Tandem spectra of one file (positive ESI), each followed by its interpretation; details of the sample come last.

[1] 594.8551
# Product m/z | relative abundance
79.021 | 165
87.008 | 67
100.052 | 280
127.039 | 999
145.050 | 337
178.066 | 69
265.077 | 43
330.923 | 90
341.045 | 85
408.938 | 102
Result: Small ions: 145.050 C6H9O4+, 127.039 C6H7O3+, 87.008 C3H3O3+. Elutes at 396 s.

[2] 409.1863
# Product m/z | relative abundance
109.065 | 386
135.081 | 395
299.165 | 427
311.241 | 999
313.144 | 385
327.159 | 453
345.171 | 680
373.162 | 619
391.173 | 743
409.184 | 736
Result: Likely formula C21H28O8 ([M+H]+, ion C21H29O8+). (p = 0.94). Elutes at 396 s.
Fragment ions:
- 409.184 C21H29O8+ precursor
- 345.171 C20H25O5+
- 327.159 C20H23O4+
- 313.144 C19H21O4+
- 299.165 C19H23O3+
- 135.081 C9H11O+
- 109.065 C7H9O+

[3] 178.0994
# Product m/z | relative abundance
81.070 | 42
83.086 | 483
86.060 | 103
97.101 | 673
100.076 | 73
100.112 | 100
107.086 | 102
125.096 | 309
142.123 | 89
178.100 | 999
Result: Tentatively 8-chlorooctanamide, NC(=O)CCCCCCCCl (C8H16ClNO, [M+H]+). Likely class: Fatty Acyls. (p = 0.64). Elutes at 398 s.
Fragment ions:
- 178.100 C8H17ClNO+ precursor
- 142.123 C8H16NO+
- 100.112 C6H14N+
- 100.076 C5H10NO+
- 97.101 C7H13+
- 86.060 C4H8NO+
- 83.086 C6H11+
- 81.070 C6H9+
Candidates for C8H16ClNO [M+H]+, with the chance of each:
- 8-chlorooctanamide, NC(=O)CCCCCCCCl, p=0.64
- none of these, p=0.36

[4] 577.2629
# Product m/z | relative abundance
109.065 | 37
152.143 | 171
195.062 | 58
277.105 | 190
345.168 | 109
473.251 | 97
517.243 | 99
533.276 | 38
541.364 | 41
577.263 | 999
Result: Likely formula C28H42O11 ([M+Na]+, ion C28H42NaO11+). (p = 0.80). Elutes at 401 s.
Fragment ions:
- 577.263 C28H42NaO11+ precursor
- 517.243 C28H37O9+
- 473.251 C25H38NaO7+
- 345.168 C18H26NaO5+
- 277.105 C13H18NaO5+
- 195.062 C8H12NaO4+
- 109.065 C7H9O+

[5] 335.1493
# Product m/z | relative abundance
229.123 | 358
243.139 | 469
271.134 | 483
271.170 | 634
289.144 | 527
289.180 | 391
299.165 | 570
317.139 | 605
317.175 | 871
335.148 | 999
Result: Likely formula C18H22O6 ([M+H]+, ion C18H23O6+). (p = 0.73). Elutes at 403 s.
Fragment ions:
- 335.148 C18H23O6+ precursor
- 317.139 C18H21O5+
- 289.144 C17H21O4+
- 271.134 C17H19O3+
- 243.139 C16H19O2+
- 229.123 C15H17O2+

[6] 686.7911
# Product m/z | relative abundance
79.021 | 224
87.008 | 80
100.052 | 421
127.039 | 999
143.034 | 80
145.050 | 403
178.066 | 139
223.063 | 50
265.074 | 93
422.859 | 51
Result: Small ions: 145.050 C6H9O4+, 143.034 C6H7O4+, 127.039 C6H7O3+, 87.008 C3H3O3+. Elutes at 404 s.

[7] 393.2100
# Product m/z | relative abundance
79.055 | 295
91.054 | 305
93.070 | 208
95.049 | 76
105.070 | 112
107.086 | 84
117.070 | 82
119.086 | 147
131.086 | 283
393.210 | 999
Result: Formula candidates: C22H33O4S+ 0.74; C16H34NaO9+ 0.18. If C22H33O4S+: main product ions: 131.086 C10H11+, 119.086 C9H11+, 117.070 C9H9+, 107.086 C8H11+, 105.070 C8H9+, 95.049 C6H7O+, 93.070 C7H9+, 91.054 C7H7+, 79.055 C6H7+. Elutes at 409 s.

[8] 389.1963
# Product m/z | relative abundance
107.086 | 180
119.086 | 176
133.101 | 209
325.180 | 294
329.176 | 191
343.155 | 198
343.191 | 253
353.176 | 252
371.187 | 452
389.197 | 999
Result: Composition C22H29O6+; not identified further. (p = 0.99). Elutes at 412 s.
Fragment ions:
- 389.197 C22H29O6+ precursor
- 353.176 C22H25O4+
- 343.191 C21H27O4+
- 343.155 C20H23O5+
- 329.176 C20H25O4+
- 325.180 C21H25O3+
- 133.101 C10H13+
- 119.086 C9H11+
- 107.086 C8H11+

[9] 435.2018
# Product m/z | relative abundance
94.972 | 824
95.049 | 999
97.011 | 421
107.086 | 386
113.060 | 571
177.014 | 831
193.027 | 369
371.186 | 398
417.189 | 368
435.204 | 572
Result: Tentative composition C23H31O8+. (p = 0.81). Elutes at 414 s.
Fragment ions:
- 435.204 C23H31O8+ precursor
- 371.186 C22H27O5+
- 113.060 C6H9O2+
- 107.086 C8H11+
- 95.049 C6H7O+

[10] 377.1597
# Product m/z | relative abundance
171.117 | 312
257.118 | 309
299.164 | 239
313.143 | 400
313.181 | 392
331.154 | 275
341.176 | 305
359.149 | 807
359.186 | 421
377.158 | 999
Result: Likely formula C20H24O7 ([M+H]+, ion C20H25O7+). (p = 0.77). Elutes at 415 s.
Fragment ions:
- 377.158 C20H25O7+ precursor
- 359.149 C20H23O6+
- 331.154 C19H23O5+
- 313.143 C19H21O4+
- 299.164 C19H23O3+
- 257.118 C16H17O3+
- 171.117 C13H15+

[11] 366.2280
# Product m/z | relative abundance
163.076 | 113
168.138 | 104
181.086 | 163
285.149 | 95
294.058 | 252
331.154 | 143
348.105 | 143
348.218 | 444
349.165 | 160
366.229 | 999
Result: Tentative composition C20H32NO5+. (p = 0.88). Elutes at 416 s.
Fragment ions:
- 366.229 C20H32NO5+ precursor
- 348.218 C20H30NO4+
- 285.149 C18H21O3+
- 181.086 C10H13O3+
- 168.138 C10H18NO+
- 163.076 C10H11O2+

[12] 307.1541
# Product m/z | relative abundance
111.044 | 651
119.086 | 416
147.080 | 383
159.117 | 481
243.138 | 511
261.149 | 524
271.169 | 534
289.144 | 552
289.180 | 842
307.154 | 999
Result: Likely formula C17H22O5 ([M+H]+, ion C17H23O5+). (p = 0.77). Elutes at 420 s.
Fragment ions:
- 307.154 C17H23O5+ precursor
- 289.144 C17H21O4+
- 261.149 C16H21O3+
- 243.138 C16H19O2+
- 159.117 C12H15+
- 147.080 C10H11O+
- 119.086 C9H11+
- 111.044 C6H7O2+

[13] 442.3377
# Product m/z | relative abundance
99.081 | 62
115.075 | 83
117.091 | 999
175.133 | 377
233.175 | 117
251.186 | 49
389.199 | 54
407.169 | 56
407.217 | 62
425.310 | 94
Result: [M+NH4]+ of C21H44O8, probably PPG (7), CC(O)COC(C)COC(C)COC(C)COC(C)COC(C)COC(C)CO. Likely class: Organooxygen compounds. (p = 0.72). Elutes at 423 s.
Fragment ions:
- 425.310 C21H45O8+
- 251.186 C12H27O5+
- 233.175 C12H25O4+
- 175.133 C9H19O3+
- 117.091 C6H13O2+
- 115.075 C6H11O2+
- 99.081 C6H11O+
Candidates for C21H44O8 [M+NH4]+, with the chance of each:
- PPG (7), CC(O)COC(C)COC(C)COC(C)COC(C)COC(C)COC(C)CO, p=0.72
- CC(O)COCC(C)OCC(C)OCC(C)OCC(C)OCC(C)OCC(C)O, p=0.04
- none of these, p=0.24

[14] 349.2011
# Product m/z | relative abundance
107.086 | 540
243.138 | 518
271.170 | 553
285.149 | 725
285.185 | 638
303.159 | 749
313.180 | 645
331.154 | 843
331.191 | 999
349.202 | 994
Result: Likely formula C20H28O5 ([M+H]+, ion C20H29O5+). (p = 0.88). Elutes at 425 s.
Fragment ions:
- 349.202 C20H29O5+ precursor
- 331.191 C20H27O4+
- 313.180 C20H25O3+
- 303.159 C18H23O4+
- 285.185 C19H25O2+
- 285.149 C18H21O3+
- 271.170 C18H23O2+
- 243.138 C16H19O2+
- 107.086 C8H11+

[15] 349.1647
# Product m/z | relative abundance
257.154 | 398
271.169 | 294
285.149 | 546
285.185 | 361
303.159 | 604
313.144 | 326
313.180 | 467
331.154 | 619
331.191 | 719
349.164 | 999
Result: Likely formula C19H24O6 ([M+H]+, ion C19H25O6+). (p = 0.88). Elutes at 425 s.
Fragment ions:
- 349.164 C19H25O6+ precursor
- 331.154 C19H23O5+
- 313.144 C19H21O4+
- 303.159 C18H23O4+
- 285.149 C18H21O3+
- 271.169 C18H23O2+
- 257.154 C17H21O2+

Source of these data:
Source given for the study: environmental samples
Acquired on: Q Exactive
Extract: solid phase extraction (PPL), methanol
Material: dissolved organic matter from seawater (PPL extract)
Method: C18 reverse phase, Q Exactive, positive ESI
Data set: Lab ETNP 2017 and 2018
MassIVE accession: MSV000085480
